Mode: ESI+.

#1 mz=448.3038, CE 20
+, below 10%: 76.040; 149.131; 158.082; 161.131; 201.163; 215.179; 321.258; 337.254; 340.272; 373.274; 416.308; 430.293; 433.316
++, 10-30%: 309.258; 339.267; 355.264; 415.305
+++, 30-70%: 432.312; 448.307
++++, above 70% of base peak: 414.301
The ion is C26H42NO5+. Elutes at 274 s.

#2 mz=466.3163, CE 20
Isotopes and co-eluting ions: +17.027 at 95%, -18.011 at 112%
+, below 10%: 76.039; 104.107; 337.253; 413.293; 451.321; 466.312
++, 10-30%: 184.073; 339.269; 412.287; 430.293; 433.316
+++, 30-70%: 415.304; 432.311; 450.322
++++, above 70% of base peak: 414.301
Ion formula probably C26H44NO6+. Elutes at 278 s.

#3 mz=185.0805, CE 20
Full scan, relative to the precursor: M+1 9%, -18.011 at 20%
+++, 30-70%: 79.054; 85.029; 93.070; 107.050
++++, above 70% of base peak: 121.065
C9H13O4+; most likely C9H12O4 as [M+H]+. No structure assigned. This scan alone may not settle the call. (p = 0.79). Elutes at 280 s.
Fragment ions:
- 121.065 C8H9O+ (CH2O2 + H2O lost)
- 107.050 C7H7O+ (C2H6O3 lost)
- 93.070 C7H9+ (C2H4O4 lost)
- 85.029 C4H5O2+
- 79.054 C6H7+

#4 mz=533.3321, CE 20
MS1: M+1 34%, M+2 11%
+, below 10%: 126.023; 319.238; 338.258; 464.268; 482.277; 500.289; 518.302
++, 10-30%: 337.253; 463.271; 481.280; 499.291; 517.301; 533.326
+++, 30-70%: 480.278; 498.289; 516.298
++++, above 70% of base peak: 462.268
[M+NH4]+ of C26H45NO7S; probably Taurocholic acid, CC(CCC(=O)NCCS(=O)(=O)O)C1CCC2C3C(O)CC4CC(O)CCC4(C)C3CC(O)C12C or a near isomer. (p = 0.71). Elutes at 280 s.
Fragment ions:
- 533.326 precursor
- 516.298 C26H46NO7S+ (NH3 lost)
- 498.289 C26H44NO6S+ (H2O + NH3 lost)
- 480.278 C26H42NO5S+ (2 H2O + NH3 lost)
- 464.268 C22H42NO7S+ (C4H7N lost)
- 462.268 C26H40NO4S+ (H9NO3 lost)
Structure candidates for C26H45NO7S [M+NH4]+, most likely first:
- 0.18 Taurocholic acid, CC(CCC(=O)NCCS(=O)(=O)O)C1CCC2C3C(O)CC4CC(O)CCC4(C)C3CC(O)C12C
- 0.09 CC(CCC(=O)NCCS(=O)(=O)O)C1CCC2C3C(O)CC4CC(O)CCC4(C)C3(O)CCC12C
- 0.05 CC(CCC(=O)NCCS(=O)(=O)O)C1CCC2C3CC(O)C4CC(O)CCC4(C)C3CC(O)C12C
- 0.68 other

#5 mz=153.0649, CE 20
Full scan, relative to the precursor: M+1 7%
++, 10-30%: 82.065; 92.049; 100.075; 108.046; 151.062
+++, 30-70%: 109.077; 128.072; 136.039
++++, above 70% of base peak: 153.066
[M+H]+ of C7H8N2O2; best candidate, uncertain: N1-Methyl-4-pyridone-3-carboxamide, Cn1ccc(=O)c(C(N)=O)c1. Class: Pyridines and derivatives. (p = 0.69). Elutes at 285 s.
Fragment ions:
- 136.039 C7H6NO2+ (NH3 lost)
- 109.077 C6H9N2+ (CO2 lost)
- 108.046 C6H6NO+ (CH3NO lost)
- 92.049 C6H6N+ (CH3NO2 lost)
- 82.065 C5H8N+ (C2HNO2 lost)
Structure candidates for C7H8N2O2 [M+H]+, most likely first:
- 0.69 N1-Methyl-4-pyridone-3-carboxamide, Cn1ccc(=O)c(C(N)=O)c1
- 0.04 3,4-Diaminobenzoic acid, Nc1ccc(C(=O)O)cc1N
- 0.27 other

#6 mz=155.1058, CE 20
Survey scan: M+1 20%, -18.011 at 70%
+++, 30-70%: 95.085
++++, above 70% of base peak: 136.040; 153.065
Ion formula probably C9H15O2+. May be an in-source fragment. Much of the strong signal is not assigned to this ion. Elutes at 300 s.

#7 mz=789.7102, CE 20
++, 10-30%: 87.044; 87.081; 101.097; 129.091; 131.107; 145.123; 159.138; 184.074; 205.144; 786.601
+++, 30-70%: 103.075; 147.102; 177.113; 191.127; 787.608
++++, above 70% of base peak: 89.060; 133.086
Fragments with one fitting formula: 89.060 C4H9O2+, 87.044 C4H7O2+. Formula: undetermined. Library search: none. The spectrum may be mixed. Elutes at 302 s.

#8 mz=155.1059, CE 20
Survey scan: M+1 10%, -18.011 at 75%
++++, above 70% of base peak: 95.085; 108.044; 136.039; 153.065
Ion formula probably C9H15O2+. This ion alone may not settle the call. Much of the strong signal is not assigned to this ion. Elutes at 303 s.

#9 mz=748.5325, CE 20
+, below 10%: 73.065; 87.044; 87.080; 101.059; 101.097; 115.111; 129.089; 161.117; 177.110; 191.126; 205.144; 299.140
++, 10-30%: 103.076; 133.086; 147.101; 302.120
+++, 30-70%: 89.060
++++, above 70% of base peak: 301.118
Fragments with one fitting formula: 89.060 C4H9O2+, 87.044 C4H7O2+. Formula: undetermined. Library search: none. The spectrum may be mixed. Elutes at 304 s.

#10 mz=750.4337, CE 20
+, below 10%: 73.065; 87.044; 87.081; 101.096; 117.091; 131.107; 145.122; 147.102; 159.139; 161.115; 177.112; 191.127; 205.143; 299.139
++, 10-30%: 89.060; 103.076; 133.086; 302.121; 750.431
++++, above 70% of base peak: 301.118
Fragments with one fitting formula: 89.060 C4H9O2+, 87.044 C4H7O2+. Formula: undetermined. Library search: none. The spectrum may be mixed. Elutes at 306 s.

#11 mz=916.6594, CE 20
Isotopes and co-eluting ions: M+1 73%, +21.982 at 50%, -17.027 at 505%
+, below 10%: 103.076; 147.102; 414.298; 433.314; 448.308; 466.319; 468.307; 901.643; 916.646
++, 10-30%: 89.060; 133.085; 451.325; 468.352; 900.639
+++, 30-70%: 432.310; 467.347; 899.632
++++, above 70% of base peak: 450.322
Ion formula probably C52H90N3O10+. This ion alone may not settle the call. (p = 0.88). Elutes at 311 s.
Fragment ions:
- 900.639 C51H86N3O10+ (CH4 lost)
- 899.632 C52H87N2O10+ (NH3 lost)
- 448.308 C26H42NO5+
- 147.102 C7H15O3+
- 103.076 C5H11O2+

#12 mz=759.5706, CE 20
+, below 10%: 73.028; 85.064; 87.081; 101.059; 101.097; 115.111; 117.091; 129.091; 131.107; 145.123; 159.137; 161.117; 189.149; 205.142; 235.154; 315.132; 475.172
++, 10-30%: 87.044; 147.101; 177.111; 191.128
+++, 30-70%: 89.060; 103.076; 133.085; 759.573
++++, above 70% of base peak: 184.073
Tentatively the lipid PC 34:2 (C42H80NO8P, [M+H]+). The selected precursor is its M+1 isotope peak. (p = 0.60) The spectrum may be mixed. Elutes at 319 s.

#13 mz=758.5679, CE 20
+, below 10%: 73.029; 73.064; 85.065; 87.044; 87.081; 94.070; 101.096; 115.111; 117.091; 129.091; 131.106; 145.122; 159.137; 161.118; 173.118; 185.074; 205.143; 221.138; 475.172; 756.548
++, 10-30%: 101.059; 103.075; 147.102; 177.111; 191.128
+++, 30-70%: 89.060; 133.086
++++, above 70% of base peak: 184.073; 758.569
C42H81NO8P+; most likely C42H80NO8P as [M+H]+. No structure assigned. (p = 0.90) The spectrum may be mixed. Elutes at 322 s.
Fragment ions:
- 758.569 precursor
- 205.143 C10H21O4+
- 191.128 C9H19O4+
- 184.073 C5H15NO4P+
- 173.118 C9H17O3+
- 161.118 C8H17O3+
- 159.137 C9H19O2+
- 147.102 C7H15O3+
- 145.122 C8H17O2+
- 131.106 C7H15O2+
- 129.091 C7H13O2+
- 117.091 C6H13O2+
- 115.111 C7H15O+
- 103.075 C5H11O2+
- 101.096 C6H13O+
- 101.059 C5H9O2+
- 87.081 C5H11O+
- 87.044 C4H7O2+
- 85.065 C5H9O+
- 73.064 C4H9O+
- 73.029 C3H5O2+

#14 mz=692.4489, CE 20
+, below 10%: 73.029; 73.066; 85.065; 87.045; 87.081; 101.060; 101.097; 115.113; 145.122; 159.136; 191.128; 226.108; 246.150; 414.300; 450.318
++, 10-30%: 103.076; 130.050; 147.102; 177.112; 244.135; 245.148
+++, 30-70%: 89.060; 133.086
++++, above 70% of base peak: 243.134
Fragments with one fitting formula: 89.060 C4H9O2+, 87.045 C4H7O2+, 73.029 C3H5O2+. Candidate ion formulas, none certain: C35H67NO10P+ (score 0.29, explains 100%). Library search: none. The spectrum may be mixed. Elutes at 324 s.

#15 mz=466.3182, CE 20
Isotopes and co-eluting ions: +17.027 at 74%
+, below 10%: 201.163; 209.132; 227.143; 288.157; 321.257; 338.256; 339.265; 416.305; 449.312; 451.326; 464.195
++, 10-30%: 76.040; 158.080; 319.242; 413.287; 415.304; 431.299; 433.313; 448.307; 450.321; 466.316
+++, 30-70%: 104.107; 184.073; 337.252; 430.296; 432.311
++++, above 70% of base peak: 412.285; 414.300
Precursor loses H2O to 448.307, 2 H2O to 430.296, 3 H2O to 412.285. Candidate ion formulas, none certain: C26H44NO6+ (score 0.71, explains 97%). Assuming C26H44NO6+: fragments: 448.307 C26H42NO5+, 430.296 C26H40NO4+, 412.285 C26H38NO3+, 339.265 C24H35O+, 337.252 C24H33O+, 321.257 C24H33+, 319.242 C24H31+, 227.143 C16H19O+, 201.163 C15H21+, 158.080 C7H12NO3+, 104.107 C5H14NO+, 76.040 C2H6NO2+. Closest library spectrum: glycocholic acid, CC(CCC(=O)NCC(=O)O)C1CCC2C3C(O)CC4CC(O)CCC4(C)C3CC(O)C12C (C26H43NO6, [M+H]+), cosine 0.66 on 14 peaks; too weak to name it. Elutes at 337 s.

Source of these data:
Sample origin: Homo sapiens
Acquired on: Bruker Impact II QqTOF
Preparation in this study: Serum extracted with methanol and methyl tert-butyl ether, polar phase reconstituted in acetonitrile/water; HILIC (SeQuant ZIC-pHILIC) LC-MS/MS on Bruker Impact II QqTOF, data-dependent acquisition, positive mode.
Clinical group: compensated NAFLD-related cirrhosis
Material: serum
Method: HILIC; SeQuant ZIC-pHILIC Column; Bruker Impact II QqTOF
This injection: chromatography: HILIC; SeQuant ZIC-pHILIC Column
Dataset: Cirrhosis-related metabolomics study
Repository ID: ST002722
